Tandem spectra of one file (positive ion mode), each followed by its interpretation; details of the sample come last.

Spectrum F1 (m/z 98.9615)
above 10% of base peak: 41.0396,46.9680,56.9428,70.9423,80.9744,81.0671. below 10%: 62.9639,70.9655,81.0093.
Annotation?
Likely inorganic or metal-containing ion. This scan alone may not settle the call.

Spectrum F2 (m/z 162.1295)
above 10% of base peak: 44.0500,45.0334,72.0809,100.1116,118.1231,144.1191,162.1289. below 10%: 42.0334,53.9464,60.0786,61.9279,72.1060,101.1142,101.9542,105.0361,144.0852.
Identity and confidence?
Neutral losses: H2O to 144.1191. Low-mass fragments fit 100.1116 C6H14N+, 72.0809 C4H10N+, 44.0500 C2H6N+. No formula scored well. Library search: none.

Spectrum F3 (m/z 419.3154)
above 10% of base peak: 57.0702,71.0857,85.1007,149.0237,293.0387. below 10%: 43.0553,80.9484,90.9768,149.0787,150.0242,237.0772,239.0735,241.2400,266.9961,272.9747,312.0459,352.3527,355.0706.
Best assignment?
Ranked ion formulas (unconfirmed): C26H43O4+ 0.87. If right, neutral C26H42O4, [M+H]+. Under C26H43O4+: fragment formulas: 149.0237 C8H5O3+, 85.1007 C6H13+, 71.0857 C5H11+, 57.0702 C4H9+. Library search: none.

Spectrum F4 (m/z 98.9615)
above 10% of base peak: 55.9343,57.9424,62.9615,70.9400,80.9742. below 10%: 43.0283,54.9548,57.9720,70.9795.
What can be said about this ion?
Likely inorganic or metal-containing ion.

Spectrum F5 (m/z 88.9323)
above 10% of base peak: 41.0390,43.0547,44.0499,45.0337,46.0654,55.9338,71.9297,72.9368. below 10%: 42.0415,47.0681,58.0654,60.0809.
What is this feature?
Likely iron adduct ion: FeHO2+.

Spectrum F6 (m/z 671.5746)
above 10% of base peak: 303.2292 [C18H32NaO2+],671.5718 [precursor]. below 10%: 90.9729,107.0838,147.1146,303.2937,303.9807,307.2934,330.9095,369.3446,372.8996,442.4160 [C31H54O+•],535.7625,535.7865.
Annotation?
A weak lead: CE 18:2, C45H76O2, [M+Na]+.

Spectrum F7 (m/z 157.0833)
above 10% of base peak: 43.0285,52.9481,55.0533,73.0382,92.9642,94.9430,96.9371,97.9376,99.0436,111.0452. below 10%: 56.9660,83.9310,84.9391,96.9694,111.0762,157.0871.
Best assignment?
Likely inorganic or metal-containing ion.

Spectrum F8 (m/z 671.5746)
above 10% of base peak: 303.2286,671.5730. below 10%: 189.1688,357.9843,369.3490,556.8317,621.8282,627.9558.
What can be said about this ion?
Ion formula probably C47H75O2+.

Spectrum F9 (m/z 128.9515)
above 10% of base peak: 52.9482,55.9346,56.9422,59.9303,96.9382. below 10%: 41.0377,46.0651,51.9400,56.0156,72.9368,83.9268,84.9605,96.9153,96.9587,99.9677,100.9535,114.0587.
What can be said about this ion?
Likely inorganic or metal-containing ion.

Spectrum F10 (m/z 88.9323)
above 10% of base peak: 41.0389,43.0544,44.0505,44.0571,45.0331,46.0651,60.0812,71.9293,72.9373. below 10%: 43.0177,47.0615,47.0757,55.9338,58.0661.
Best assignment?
Likely iron adduct ion: FeHO2+.

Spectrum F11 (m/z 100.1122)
above 10% of base peak: 44.0503 [C2H6N+],55.0543 [C4H7+],58.0293,72.0810 [C4H10N+],100.1120 [precursor]. below 10%: 41.0384,44.0128,56.0492,57.9352,59.0588,71.9292,72.9365,83.0842.
Annotation?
Ion formula probably C6H14N+. This spectrum alone may not be enough to confirm it.
Chance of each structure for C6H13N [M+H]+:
- CC1CCCCN1 (0.09)
- Cyclohexylamine, NC1CCCCC1 (0.05)
- none of these (0.86)

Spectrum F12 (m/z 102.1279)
above 10% of base peak: 46.0652 [C2H8N+],58.0654 [C3H8N+],72.0810 [C4H10N+],74.0965 [C4H12N+],102.1275 [precursor]. below 10%: 41.0402,43.0544,44.0493 [C2H6N+],46.0298,52.9398,56.0511,57.0699 [C4H9+],72.9360.
Best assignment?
Likely Triethylamine, CCN(CC)CC (C6H15N, [M+H]+). Class: Organonitrogen compounds.
Chance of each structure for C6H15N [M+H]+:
- Triethylamine, CCN(CC)CC (0.80)
- none of these (0.20)

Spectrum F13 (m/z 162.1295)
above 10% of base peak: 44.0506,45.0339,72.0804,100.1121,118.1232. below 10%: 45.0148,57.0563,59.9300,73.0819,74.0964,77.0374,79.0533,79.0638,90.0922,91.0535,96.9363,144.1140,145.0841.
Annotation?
Low-mass fragments fit 100.1121 C6H14N+, 74.0964 C4H12N+, 72.0804 C4H10N+. No formula scored well. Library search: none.

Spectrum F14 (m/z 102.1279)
above 10% of base peak: 41.0389 [C3H5+],46.0656 [C2H8N+],58.0656 [C3H8N+],72.0800 [C4H10N+],74.0963 [C4H12N+],102.1278 [precursor]. below 10%: 44.0498 [C2H6N+],45.0339,56.0495,57.0706 [C4H9+],71.9287,71.9542,73.9294.
What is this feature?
Likely Triethylamine, CCN(CC)CC (C6H15N, [M+H]+). Class: Organonitrogen compounds.
Chance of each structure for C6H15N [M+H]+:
- Triethylamine, CCN(CC)CC (0.80)
- none of these (0.20)

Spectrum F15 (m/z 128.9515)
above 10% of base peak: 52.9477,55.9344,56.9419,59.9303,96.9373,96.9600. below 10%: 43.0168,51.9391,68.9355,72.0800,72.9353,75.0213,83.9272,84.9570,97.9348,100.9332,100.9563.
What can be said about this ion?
Likely inorganic or metal-containing ion.

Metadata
Species: Homo sapiens
Acquired on: 6545 Q-TOF LC/MS
Data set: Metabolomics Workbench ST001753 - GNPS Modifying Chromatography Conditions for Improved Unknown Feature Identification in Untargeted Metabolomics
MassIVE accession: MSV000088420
